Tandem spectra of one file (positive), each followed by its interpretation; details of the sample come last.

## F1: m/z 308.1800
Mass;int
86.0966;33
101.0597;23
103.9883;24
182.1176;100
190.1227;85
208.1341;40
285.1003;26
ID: Small ions: 101.0597 C5H9O2+, 86.0966 C5H12N+. Commonly read as 86.0966 (leucine or isoleucine immonium), though other structures fit. It comes off at 156 s.

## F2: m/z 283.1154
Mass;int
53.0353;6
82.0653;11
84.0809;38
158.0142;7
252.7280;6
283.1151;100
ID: Small ions: 84.0809 C5H10N+, 82.0653 C5H8N+. Commonly read as 84.0809 (lysine or pipecolate immonium), though other structures fit. It comes off at 157 s.

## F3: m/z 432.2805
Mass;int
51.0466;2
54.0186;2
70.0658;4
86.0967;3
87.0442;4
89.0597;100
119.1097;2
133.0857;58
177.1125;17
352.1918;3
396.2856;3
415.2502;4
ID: Likely Nonaethylene glycol, OCCOCCOCCOCCOCCOCCOCCOCCOCCO (C18H38O10, [M+NH4]+). Class: Organooxygen compounds. Estimated probability 0.87. It comes off at 157 s.
Structure candidates for C18H38O10 [M+NH4]+, most likely first: Nonaethylene glycol, OCCOCCOCCOCCOCCOCCOCCOCCOCCO, p=0.87 | something else, p=0.13
Annotated peaks: 89.0597 C4H9O2+ from *CCOCCO | 133.0857 C6H13O3+ from *CCOCCOCCO | 177.1125 C8H17O4+ from *CCOCCOCCOCCO

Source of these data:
Species: Rattus
MS platform: Q Exactive
Preparation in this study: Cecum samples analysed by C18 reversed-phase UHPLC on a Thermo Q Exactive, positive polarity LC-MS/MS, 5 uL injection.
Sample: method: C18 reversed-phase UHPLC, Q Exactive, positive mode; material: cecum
Study: SEED - Rat Cecum
